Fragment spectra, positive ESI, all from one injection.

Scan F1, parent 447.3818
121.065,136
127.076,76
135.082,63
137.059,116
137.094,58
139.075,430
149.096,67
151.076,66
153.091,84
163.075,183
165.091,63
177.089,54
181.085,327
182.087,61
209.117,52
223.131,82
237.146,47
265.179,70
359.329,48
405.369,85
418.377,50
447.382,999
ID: Ion formula probably C29H51O3+. A better scan would help confirm this. Elutes at 540 s.

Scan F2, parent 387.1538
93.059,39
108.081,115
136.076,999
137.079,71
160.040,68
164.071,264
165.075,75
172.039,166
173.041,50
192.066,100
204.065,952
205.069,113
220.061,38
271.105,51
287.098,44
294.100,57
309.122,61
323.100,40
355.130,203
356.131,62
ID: Mass differences fit CH4O to 355.130. Low-mass fragments fit 108.081 C7H10N+. Elutes at 224 s.

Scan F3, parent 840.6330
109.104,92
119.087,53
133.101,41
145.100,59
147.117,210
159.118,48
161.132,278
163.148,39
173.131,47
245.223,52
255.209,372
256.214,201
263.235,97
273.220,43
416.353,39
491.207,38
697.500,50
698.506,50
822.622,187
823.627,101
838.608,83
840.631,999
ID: Low-mass fragments fit 159.118 C12H15+, 119.087 C9H11+. Elutes at 343 s.

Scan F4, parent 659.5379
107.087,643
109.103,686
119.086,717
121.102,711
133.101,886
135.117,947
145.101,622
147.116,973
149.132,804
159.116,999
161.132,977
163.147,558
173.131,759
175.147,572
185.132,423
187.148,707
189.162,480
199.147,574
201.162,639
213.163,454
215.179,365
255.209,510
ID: Low-mass fragments fit 135.117 C10H15+, 133.101 C10H13+, 121.102 C9H13+, 119.086 C9H11+, 109.103 C8H13+, 107.087 C8H11+. Elutes at 497 s.

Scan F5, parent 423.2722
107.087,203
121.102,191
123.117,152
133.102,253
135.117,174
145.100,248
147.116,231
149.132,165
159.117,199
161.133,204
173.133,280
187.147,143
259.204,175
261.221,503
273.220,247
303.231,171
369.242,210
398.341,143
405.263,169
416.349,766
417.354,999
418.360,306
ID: Ion formula probably C24H39O6+. Elutes at 331 s.

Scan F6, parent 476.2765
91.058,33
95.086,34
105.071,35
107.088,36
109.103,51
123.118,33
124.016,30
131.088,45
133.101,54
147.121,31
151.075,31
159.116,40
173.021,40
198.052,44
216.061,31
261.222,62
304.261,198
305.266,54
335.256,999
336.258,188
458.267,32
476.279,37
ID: Ranked ion formulas (unconfirmed): C22H42N3O6S+ (score 0.11, explains 81%). Low-mass fragments fit 133.101 C10H13+. Elutes at 315 s.

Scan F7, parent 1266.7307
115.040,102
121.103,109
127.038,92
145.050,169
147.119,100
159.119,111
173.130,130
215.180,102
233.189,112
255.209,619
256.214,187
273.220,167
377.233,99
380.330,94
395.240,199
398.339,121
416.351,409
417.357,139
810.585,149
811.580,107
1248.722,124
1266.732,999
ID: Low-mass fragments fit 147.119 C11H15+, 121.103 C9H13+, 115.040 C5H7O3+. Elutes at 314 s.

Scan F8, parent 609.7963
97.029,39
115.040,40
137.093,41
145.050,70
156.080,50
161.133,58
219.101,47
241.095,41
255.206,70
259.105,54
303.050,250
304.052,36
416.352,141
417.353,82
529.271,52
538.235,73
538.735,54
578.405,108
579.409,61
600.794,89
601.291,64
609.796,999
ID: Low-mass fragments fit 115.040 C5H7O3+. Elutes at 190 s.

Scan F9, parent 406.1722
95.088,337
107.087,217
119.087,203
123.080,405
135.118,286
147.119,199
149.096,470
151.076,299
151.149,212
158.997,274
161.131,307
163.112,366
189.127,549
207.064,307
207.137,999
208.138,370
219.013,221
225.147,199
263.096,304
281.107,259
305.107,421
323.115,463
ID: Low-mass fragments fit 151.149 C11H19+, 147.119 C11H15+, 135.118 C10H15+, 119.087 C9H11+, 107.087 C8H11+. Elutes at 134 s.

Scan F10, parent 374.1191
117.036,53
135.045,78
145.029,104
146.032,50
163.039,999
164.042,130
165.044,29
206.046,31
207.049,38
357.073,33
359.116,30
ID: Unassigned. Elutes at 51 s.

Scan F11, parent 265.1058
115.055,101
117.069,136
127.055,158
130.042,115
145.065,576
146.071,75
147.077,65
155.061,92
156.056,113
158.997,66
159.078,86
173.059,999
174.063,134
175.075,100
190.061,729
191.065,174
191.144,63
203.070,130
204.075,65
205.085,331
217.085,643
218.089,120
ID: Composition C14H17O5+; not identified further. A better scan would help confirm this. Elutes at 179 s.

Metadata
Sample origin: Solanum lycopersicum
MS platform: maXis
Preparation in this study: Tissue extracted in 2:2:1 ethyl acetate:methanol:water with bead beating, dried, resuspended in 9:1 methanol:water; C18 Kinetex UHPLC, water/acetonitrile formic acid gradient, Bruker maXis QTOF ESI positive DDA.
Material: petiole
Method: maXis QTOF, C18, positive mode
Data set: 3D Nightshade MaXis
Tags: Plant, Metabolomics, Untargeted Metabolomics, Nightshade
